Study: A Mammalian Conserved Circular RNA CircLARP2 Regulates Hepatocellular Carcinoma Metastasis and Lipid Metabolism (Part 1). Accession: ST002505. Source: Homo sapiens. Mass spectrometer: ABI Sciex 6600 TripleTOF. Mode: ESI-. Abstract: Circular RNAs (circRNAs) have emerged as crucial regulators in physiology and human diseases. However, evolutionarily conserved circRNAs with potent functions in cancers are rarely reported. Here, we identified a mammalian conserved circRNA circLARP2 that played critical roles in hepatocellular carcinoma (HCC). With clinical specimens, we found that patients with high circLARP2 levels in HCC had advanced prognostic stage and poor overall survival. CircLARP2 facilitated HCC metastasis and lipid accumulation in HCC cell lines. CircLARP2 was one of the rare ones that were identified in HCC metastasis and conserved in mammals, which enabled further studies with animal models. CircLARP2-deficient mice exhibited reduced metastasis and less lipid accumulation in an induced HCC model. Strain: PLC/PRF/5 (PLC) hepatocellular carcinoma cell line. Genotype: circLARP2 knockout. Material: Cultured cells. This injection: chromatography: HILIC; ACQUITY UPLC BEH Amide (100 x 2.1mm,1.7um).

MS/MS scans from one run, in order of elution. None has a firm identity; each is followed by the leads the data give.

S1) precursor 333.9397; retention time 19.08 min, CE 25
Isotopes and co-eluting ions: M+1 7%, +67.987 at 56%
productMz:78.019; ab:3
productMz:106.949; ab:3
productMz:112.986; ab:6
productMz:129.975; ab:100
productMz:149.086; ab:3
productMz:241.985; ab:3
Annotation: Reads as inorganic or metal-containing ion.

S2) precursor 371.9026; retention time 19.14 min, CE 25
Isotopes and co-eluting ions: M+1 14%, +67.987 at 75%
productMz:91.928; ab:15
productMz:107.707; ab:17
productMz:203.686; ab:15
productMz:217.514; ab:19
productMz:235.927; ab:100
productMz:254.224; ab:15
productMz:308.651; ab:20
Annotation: Reads as inorganic or metal-containing ion. This scan alone may not settle the call.

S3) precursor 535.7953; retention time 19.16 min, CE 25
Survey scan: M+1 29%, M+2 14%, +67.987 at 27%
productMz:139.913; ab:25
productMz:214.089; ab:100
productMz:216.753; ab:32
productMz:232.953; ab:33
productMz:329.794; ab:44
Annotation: Reads as inorganic or metal-containing ion.

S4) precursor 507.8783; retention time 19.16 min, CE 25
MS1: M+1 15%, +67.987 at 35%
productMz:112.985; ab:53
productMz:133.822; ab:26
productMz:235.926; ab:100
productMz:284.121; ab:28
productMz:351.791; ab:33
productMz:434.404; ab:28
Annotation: Reads as inorganic or metal-containing ion.

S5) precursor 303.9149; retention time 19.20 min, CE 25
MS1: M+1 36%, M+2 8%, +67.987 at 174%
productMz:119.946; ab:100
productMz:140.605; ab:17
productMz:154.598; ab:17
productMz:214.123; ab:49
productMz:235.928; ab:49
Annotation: Reads as inorganic or metal-containing ion. This scan alone may not settle the call.

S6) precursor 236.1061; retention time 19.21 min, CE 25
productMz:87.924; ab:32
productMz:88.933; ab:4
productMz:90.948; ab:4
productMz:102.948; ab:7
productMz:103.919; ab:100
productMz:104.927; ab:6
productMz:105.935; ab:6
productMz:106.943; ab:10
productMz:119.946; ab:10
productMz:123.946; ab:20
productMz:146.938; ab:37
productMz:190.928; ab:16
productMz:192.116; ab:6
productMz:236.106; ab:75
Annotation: Reads as inorganic or metal-containing ion. The spectrum may be mixed.

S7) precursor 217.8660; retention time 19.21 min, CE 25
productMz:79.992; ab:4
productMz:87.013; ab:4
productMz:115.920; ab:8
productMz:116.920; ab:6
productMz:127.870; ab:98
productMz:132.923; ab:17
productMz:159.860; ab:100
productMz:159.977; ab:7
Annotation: Reads as inorganic or metal-containing ion.

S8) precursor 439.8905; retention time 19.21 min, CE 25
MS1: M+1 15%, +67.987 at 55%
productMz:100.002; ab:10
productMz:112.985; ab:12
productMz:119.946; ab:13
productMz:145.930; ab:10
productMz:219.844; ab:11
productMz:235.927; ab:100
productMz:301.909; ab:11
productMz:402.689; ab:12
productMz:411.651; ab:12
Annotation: Reads as inorganic or metal-containing ion. This scan alone may not settle the call.

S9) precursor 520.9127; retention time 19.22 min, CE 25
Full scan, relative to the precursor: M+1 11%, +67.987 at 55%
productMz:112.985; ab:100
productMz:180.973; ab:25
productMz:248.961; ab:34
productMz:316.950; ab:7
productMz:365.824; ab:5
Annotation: Reads as inorganic or metal-containing ion.

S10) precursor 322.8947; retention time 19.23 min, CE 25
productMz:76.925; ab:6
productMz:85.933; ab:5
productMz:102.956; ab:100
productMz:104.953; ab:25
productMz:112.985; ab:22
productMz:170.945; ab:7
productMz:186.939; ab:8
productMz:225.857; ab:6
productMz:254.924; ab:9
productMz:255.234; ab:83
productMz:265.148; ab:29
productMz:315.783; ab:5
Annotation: Reads as inorganic or metal-containing ion. The spectrum may be mixed.

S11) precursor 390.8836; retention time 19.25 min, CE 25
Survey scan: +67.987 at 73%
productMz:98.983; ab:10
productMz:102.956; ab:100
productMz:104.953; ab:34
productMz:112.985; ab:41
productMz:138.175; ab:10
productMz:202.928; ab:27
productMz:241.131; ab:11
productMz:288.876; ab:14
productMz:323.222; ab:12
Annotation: Reads as inorganic or metal-containing ion.

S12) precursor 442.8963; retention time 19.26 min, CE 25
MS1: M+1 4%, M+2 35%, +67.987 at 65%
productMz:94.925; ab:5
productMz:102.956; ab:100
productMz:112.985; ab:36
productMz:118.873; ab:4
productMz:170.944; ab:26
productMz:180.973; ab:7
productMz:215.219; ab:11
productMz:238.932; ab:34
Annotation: Reads as inorganic or metal-containing ion.

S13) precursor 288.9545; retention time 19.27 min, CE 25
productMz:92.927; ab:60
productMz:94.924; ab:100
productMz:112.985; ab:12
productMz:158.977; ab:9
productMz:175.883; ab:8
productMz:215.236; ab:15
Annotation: Reads as inorganic or metal-containing ion. The spectrum may be mixed.

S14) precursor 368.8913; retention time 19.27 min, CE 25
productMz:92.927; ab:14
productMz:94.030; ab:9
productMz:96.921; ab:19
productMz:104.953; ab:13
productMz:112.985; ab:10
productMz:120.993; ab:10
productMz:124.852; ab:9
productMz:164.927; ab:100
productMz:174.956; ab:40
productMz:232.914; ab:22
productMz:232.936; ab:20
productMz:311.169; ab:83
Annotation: Reads as inorganic or metal-containing ion. The spectrum may be mixed.

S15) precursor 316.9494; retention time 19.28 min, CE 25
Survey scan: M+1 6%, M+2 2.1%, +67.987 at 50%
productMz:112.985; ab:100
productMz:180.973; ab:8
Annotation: Reads as salt cluster ion (C5HO6F6Na2-).

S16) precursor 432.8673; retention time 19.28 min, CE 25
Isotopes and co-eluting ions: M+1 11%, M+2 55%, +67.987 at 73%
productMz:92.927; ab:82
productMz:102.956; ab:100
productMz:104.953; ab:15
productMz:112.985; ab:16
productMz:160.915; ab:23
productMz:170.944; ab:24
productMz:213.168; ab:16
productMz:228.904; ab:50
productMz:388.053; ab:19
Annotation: Reads as inorganic or metal-containing ion.

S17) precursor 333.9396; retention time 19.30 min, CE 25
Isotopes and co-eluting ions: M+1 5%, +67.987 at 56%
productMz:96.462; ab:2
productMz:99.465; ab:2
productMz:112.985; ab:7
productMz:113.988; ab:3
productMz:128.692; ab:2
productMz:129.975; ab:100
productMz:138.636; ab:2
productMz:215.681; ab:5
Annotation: Reads as inorganic or metal-containing ion. This scan alone may not settle the call.

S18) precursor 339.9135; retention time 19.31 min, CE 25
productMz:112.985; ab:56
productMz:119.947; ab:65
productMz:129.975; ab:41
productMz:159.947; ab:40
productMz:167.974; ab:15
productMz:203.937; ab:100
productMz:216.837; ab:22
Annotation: Reads as inorganic or metal-containing ion. The spectrum may be mixed.

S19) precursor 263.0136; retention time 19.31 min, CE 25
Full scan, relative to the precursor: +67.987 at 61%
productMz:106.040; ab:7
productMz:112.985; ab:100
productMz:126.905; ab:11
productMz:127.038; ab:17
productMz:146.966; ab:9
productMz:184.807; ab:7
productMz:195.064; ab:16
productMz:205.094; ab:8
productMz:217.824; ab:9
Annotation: Reads as inorganic or metal-containing ion.

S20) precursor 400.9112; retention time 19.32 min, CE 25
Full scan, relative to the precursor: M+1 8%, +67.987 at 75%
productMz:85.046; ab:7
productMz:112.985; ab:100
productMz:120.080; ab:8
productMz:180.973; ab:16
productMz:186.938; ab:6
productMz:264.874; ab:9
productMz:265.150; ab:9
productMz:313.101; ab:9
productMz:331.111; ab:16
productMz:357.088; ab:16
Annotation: Reads as inorganic or metal-containing ion.

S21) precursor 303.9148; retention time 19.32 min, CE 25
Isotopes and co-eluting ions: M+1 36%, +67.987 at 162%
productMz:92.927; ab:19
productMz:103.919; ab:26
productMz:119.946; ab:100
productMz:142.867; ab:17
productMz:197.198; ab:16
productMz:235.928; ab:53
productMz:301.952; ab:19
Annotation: Reads as inorganic or metal-containing ion.

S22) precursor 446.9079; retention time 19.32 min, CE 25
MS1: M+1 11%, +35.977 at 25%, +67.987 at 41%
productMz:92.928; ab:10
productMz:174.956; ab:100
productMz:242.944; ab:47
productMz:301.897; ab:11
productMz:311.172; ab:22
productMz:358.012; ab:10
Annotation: Reads as inorganic or metal-containing ion.

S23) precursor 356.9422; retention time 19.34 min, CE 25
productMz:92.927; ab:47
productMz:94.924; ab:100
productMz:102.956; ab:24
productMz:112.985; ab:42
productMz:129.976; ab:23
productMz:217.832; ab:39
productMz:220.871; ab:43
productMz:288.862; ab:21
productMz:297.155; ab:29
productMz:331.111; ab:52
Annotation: Reads as inorganic or metal-containing ion. The spectrum may be mixed.

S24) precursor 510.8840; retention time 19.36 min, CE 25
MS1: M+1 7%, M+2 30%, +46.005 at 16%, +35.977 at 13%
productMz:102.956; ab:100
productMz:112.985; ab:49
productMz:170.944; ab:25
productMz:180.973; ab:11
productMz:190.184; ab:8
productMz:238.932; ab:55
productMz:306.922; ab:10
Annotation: Reads as inorganic or metal-containing ion.

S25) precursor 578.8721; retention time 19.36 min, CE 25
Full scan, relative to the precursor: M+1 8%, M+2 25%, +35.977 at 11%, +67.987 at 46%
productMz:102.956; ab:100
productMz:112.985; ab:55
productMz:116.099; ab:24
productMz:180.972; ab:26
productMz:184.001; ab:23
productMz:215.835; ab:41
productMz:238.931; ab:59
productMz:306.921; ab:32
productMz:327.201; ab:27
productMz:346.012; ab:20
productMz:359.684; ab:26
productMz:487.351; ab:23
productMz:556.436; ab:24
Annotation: Reads as inorganic or metal-containing ion.

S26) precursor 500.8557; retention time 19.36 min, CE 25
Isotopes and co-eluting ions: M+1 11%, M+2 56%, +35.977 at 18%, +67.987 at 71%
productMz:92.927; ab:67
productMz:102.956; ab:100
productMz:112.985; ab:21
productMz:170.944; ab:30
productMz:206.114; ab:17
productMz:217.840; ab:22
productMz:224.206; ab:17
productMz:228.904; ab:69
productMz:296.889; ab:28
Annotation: Reads as inorganic or metal-containing ion.

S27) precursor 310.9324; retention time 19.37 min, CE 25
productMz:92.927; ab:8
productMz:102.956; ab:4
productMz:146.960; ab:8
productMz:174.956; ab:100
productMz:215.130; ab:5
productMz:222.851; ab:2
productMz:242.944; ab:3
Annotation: Reads as inorganic or metal-containing ion. The spectrum may be mixed.

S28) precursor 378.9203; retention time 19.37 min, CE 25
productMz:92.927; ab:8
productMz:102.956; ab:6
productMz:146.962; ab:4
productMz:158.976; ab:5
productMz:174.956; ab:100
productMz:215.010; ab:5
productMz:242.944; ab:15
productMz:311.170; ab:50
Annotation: Reads as inorganic or metal-containing ion. The spectrum may be mixed.

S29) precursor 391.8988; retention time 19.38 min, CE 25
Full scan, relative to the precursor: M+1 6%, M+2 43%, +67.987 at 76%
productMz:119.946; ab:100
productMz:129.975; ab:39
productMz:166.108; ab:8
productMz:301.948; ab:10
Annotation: Reads as inorganic or metal-containing ion. This scan alone may not settle the call.
